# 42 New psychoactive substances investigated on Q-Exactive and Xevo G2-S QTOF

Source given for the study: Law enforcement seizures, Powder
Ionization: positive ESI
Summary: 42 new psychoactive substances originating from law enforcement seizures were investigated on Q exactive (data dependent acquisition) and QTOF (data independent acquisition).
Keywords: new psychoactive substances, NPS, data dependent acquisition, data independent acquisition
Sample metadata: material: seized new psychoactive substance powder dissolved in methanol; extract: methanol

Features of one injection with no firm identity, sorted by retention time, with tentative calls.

{"title": "S1", "precursor": 190.1586, "precursorCharge": "1+", "rtSec": 691, "mz_values": [55.0325, 92.1155, 117.0717, 119.0505, 123.9662, 128.0210, 131.0857, 131.1408, 132.0908, 134.0977, 149.0254, 155.1998, 159.1169, 160.1203, 175.8236, 187.1118, 188.1440, 190.1619], "intensity_values": [13, 31, 97, 24, 20, 100, 559, 15, 64, 18, 101, 14, 999, 160, 15, 16, 21, 308], "assignment": ["", "", "C9H9+ loss of C4H11N", "", "", "", "C10H11+ loss of C3H9N", "", "", "", "", "", "C12H15+ loss of CH5N", "", "", "", "", "C13H20N+ precursor"]}
Annotation: Ion formula probably C13H20N+. The call may need more than this one scan.

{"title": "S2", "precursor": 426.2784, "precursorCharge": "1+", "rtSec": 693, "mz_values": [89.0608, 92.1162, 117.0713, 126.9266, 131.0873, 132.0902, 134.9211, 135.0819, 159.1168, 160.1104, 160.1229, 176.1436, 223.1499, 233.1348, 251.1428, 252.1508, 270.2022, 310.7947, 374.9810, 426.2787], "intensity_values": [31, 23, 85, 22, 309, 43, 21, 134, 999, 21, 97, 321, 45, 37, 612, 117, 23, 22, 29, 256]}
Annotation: Small ions: 117.0713 C9H9+. Tentative formulas, best first: C22H40N3O3S+, score 0.14. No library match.

{"title": "S3", "precursor": 136.0865, "rtSec": 734, "mz_values": [52.0193, 53.0271, 54.0346, 55.0303, 55.0425, 56.0381, 66.0351, 67.0428, 68.0508, 69.0223, 69.0455, 82.0537, 83.0251, 83.0616, 84.0325, 89.0419, 93.0452, 94.0531, 95.0610, 96.0571, 97.0409, 108.0696, 110.0729, 111.0569, 120.0574, 134.0712, 136.0875], "intensity_values": [40, 25, 110, 48, 140, 15, 15, 24, 123, 49, 310, 11, 14, 14, 106, 11, 889, 999, 420, 138, 17, 48, 73, 19, 53, 536, 223], "assignment": ["C3H2N+ loss of C4H8N2", "", "C3H4N+ loss of C4H6N2", "C2H3N2+ loss of C5H7N", "", "", "", "", "C4H6N+ loss of C3H4N2", "", "C3H5N2+ loss of C4H5N", "", "", "", "", "", "C5H5N2+ loss of C2H5N", "", "C5H7N2+ loss of C2H3N", "", "", "", "C5H8N3+ loss of C2H2", "", "C6H6N3+ loss of CH4", "", "C7H10N3+ precursor"]}
Annotation: Ion formula probably C7H10N3+. This ion alone may not settle the call.

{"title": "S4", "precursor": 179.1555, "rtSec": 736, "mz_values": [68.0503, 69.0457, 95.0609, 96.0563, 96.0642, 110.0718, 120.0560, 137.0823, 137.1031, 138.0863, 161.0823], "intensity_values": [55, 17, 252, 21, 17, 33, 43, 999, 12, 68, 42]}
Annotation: Small ions: 95.0609 C5H7N2+, 68.0503 C4H6N+. No formula scored well. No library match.

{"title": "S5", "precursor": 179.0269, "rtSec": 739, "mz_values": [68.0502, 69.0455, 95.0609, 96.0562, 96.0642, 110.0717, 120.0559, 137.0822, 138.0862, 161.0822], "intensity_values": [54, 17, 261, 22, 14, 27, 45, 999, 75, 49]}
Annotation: No formula scored well. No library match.
